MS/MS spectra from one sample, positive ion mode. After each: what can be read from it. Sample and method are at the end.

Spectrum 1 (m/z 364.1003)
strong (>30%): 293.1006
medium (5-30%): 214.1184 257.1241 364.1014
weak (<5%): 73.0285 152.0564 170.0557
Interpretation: Not annotated. Eluted at 7.1 min.

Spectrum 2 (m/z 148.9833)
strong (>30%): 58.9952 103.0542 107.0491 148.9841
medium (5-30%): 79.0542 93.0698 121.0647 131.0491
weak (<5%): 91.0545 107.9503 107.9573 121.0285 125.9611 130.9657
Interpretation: No confident match or formula. Eluted at 7.2 min.

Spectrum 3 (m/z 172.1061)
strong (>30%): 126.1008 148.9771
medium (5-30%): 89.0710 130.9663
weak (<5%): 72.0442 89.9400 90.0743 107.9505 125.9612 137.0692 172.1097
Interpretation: Losses from the precursor: CH2O2 to 126.1008. Low-mass fragments fit 89.0710 C3H9N2O+. Eluted at 7.2 min.

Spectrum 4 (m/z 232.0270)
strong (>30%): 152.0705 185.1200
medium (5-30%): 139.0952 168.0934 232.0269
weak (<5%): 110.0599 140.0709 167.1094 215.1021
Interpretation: Ion formula C8H10NO5S+; adduct and structure open. Much of the strong signal is not assigned to this ion. Eluted at 7.3 min.

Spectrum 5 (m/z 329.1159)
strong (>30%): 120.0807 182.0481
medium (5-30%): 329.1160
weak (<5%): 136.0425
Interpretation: Tentative formulas, best first: C14H21N2O5S+ 0.57; C17H18ClN4O+ 0.43. If right, neutral C14H20N2O5S, [M+H]+. Assuming C14H21N2O5S+: main product ions: 182.0481 C5H12NO4S+, 120.0807 C8H10N+. Eluted at 7.4 min.

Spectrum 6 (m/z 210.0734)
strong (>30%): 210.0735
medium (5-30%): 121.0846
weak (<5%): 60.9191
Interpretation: Ion formula C8H13NNaO4+; adduct and structure open. Another ion of the same compound would help confirm this. Eluted at 7.4 min.

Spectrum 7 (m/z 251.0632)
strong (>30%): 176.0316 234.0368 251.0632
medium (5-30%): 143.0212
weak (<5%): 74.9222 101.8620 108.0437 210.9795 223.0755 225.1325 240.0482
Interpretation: Best ion formula, uncertain: C9H12N2NaO5+. Another ion of the same compound would help confirm this. Confidence 0.74. Eluted at 7.6 min.
Peak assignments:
- m/z 108.0437 C6H6NO+
- m/z 143.0212 C6H4N2NaO+
- m/z 176.0316 C7H7NNaO3+ (loss of C2H5NO2)
- m/z 234.0368 C9H9NNaO5+ (loss of NH3)
- m/z 251.0632 C9H12N2NaO5+ precursor

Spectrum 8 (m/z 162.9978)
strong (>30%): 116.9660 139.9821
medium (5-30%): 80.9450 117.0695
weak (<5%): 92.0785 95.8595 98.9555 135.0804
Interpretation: Reads as inorganic or metal-containing ion. Confidence 0.80. Eluted at 7.8 min.

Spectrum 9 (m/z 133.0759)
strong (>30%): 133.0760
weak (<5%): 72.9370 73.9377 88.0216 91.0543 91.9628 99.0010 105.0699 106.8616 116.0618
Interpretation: Best ion formula, uncertain: C8H9N2+. Eluted at 8.1 min.

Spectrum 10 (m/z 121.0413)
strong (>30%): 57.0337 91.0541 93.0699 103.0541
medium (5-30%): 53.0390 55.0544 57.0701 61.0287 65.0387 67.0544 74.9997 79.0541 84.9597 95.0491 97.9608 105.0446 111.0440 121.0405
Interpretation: Best ion formula, uncertain: C5H10ClO+. A better scan would help confirm this. Eluted at 8.2 min.

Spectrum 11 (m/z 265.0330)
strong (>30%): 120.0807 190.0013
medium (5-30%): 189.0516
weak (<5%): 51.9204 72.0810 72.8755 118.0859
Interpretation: Losses from the precursor: C2H5NO2 to 190.0013. Eluted at 8.5 min.

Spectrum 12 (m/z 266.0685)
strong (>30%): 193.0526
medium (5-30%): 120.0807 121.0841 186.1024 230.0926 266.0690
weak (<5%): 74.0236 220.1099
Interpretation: Best ion formula, uncertain: C12H13ClN3O2+. Confidence 0.60. Eluted at 8.5 min.
Peak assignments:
- m/z 74.0236 C2H4NO2+
- m/z 120.0807 C8H10N+
- m/z 186.1024 C11H12N3+ (loss of CHClO2)
- m/z 193.0526 C10H10ClN2+ (loss of C2H3NO2)
- m/z 230.0926 C12H12N3O2+ (loss of HCl)
- m/z 266.0690 C12H13ClN3O2+ precursor

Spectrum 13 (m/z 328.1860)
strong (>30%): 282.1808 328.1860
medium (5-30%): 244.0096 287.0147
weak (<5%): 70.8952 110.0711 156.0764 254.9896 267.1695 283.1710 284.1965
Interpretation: Best ion formula, uncertain: C15H26N3O5+. Confidence 0.50. Eluted at 8.5 min.
Peak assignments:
- m/z 110.0711 C5H8N3+
- m/z 156.0764 C6H10N3O2+
- m/z 267.1695 C14H23N2O3+ (loss of CH3NO2)
- m/z 282.1808 C14H24N3O3+ (loss of CH2O2)
- m/z 284.1965 C14H26N3O3+ (loss of CO2)
- m/z 328.1860 C15H26N3O5+ precursor

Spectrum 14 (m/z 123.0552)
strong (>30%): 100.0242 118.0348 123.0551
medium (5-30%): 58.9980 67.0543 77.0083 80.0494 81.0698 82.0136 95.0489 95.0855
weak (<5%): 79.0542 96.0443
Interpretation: Best ion formula, uncertain: C6H7N2O+. Much of the strong signal is not assigned to this ion. Eluted at 8.5 min.

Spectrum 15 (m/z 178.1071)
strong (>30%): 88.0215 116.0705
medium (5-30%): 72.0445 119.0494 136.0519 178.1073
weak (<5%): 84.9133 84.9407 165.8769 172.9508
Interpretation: Best ion formula, uncertain: C7H16NO4+. Another ion of the same compound would help confirm this. Confidence 0.87. Eluted at 8.5 min.
Peak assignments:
- m/z 72.0445 C3H6NO+
- m/z 116.0705 C5H10NO2+ (loss of C2H6O2)
- m/z 178.1073 C7H16NO4+ precursor

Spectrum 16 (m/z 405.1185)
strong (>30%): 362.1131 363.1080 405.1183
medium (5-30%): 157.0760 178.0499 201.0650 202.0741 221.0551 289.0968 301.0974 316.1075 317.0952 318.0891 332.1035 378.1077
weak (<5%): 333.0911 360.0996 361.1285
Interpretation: Losses from the precursor: HCN to 378.1077, C2H2O to 363.1080, HNCO to 362.1131. Low-mass fragments fit 157.0760 C10H9N2+. Tentative formulas, best first: C21H17N4O5+ 0.47. Eluted at 8.6 min.

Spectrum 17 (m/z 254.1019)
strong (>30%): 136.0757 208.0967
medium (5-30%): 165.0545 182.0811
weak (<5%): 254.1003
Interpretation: Likely N-Lactoyl-tyrosine (N-Lac-Tyr), CC(O)C(=O)NC(Cc1ccc(O)cc1)C(=O)O (C12H15NO5, [M+H]+). Confidence 0.78. Eluted at 8.6 min.
Peak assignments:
- m/z 136.0757 C8H10NO+ tyrosine immonium
- m/z 165.0545 C9H9O3+ from *C(Cc1ccc(O)cc1)C(=O)O
- m/z 182.0811 C9H12NO3+ from *NC(Cc1ccc(O)cc1)C(=O)O
- m/z 208.0967 C11H14NO3+ (loss of CH2O2)
- m/z 254.1003 C12H16NO5+ precursor
Structure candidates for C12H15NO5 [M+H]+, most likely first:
- 0.78 N-Lactoyl-tyrosine (N-Lac-Tyr), CC(O)C(=O)NC(Cc1ccc(O)cc1)C(=O)O
- 0.22 other

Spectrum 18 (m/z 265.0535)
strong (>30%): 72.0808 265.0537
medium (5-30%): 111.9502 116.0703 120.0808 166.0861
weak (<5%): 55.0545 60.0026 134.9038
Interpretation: Ion formula C8H10N4NaO5+; adduct and structure open. Another ion of the same compound would help confirm this. Eluted at 8.8 min.

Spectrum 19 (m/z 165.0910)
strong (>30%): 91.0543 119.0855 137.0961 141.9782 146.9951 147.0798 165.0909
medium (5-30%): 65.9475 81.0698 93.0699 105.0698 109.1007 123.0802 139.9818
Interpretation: Ion formula C10H13O2+; adduct and structure open. Confidence 1.00. Eluted at 9.1 min.
Peak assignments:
- m/z 81.0698 C6H9+ (loss of C4H4O2)
- m/z 91.0543 C7H7+ (loss of C3H6O2)
- m/z 93.0699 C7H9+ (loss of C3H4O2)
- m/z 105.0698 C8H9+ (loss of C2H4O2)
- m/z 109.1007 C8H13+ (loss of C2O2)
- m/z 119.0855 C9H11+ (loss of CH2O2)
- m/z 123.0802 C8H11O+ (loss of C2H2O)
- m/z 137.0961 C9H13O+ (loss of CO)
- m/z 147.0798 C10H11O+ (loss of H2O)
- m/z 165.0909 C10H13O2+ precursor

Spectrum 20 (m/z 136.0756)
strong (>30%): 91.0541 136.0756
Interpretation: Ion formula C8H10NO+; adduct and structure open. A better scan would help confirm this. Confidence 0.98. Eluted at 9.5 min.
Peak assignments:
- m/z 91.0541 C7H7+ (loss of CH3NO)
- m/z 136.0756 C8H10NO+ precursor

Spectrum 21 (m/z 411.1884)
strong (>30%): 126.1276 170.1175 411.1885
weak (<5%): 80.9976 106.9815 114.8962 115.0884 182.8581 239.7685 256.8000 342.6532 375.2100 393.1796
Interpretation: Tentative formulas, best first: C21H26F3N2O3+ 0.84; C16H32N2O8P+ 0.09. If right, neutral C21H25F3N2O3, [M+H]+. Assuming C21H26F3N2O3+: fragment formulas: 393.1796 C21H24F3N2O2+, 170.1175 C9H16NO2+, 126.1276 C8H16N+. Eluted at 9.5 min.

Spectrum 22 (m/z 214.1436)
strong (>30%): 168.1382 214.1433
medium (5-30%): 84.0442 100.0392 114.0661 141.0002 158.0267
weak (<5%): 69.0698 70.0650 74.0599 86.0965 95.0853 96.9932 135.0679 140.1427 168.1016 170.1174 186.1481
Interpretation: Likely formula C11H19NO3 ([M+H]+, ion C11H20NO3+). Confidence 0.82. Eluted at 9.8 min.
Peak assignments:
- m/z 69.0698 C5H9+
- m/z 84.0442 C4H6NO+
- m/z 95.0853 C7H11+
- m/z 100.0392 C4H6NO2+
- m/z 140.1427 C9H18N+ (loss of C2H2O3)
- m/z 168.1016 C9H14NO2+ (loss of C2H6O)
- m/z 168.1382 C10H18NO+ (loss of CH2O2)
- m/z 186.1481 C10H20NO2+ (loss of CO)
- m/z 214.1433 C11H20NO3+ precursor

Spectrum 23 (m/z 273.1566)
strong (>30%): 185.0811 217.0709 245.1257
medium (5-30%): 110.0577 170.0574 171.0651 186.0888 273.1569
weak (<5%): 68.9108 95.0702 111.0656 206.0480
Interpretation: Likely Lidocaine-N-Oxide, CC[N+]([O-])(CC)CC(=O)Nc1c(C)cccc1C (C14H22N2O2, [M+Na]+). Another ion of the same compound would help confirm this. Confidence 0.83. Eluted at 10.1 min.
Peak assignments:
- m/z 110.0577 C4H9NNaO+
- m/z 170.0574 C9H9NNaO+
- m/z 185.0811 C10H12NNaO+•
- m/z 186.0888 C10H13NNaO+ (loss of C4H9NO)
- m/z 245.1257 C12H18N2NaO2+ (loss of C2H4)
- m/z 273.1569 C14H22N2NaO2+ precursor

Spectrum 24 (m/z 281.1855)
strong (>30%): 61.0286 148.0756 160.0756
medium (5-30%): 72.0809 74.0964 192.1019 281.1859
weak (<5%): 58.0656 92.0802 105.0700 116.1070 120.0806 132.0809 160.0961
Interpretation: Best ion formula, uncertain: C15H25N2O3+. Confidence 0.71. Eluted at 10.3 min.
Peak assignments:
- m/z 61.0286 C2H5O2+
- m/z 72.0809 C4H10N+
- m/z 74.0964 C4H12N+
- m/z 105.0700 C8H9+
- m/z 120.0806 C8H10N+
- m/z 148.0756 C9H10NO+
- m/z 192.1019 C11H14NO2+ (loss of C4H11NO)
- m/z 281.1859 C15H25N2O3+ precursor

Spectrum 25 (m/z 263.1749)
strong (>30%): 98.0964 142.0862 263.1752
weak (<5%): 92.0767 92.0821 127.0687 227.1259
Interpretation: Best ion formula, uncertain: C15H23N2O2+. Confidence 0.73. Eluted at 10.5 min.
Peak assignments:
- m/z 98.0964 C6H12N+
- m/z 142.0862 C7H12NO2+
- m/z 263.1752 C15H23N2O2+ precursor

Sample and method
Species: Homo sapiens
Preparation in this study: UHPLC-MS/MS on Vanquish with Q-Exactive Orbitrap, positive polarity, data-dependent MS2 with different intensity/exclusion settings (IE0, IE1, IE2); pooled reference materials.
Material: cord serum
Method: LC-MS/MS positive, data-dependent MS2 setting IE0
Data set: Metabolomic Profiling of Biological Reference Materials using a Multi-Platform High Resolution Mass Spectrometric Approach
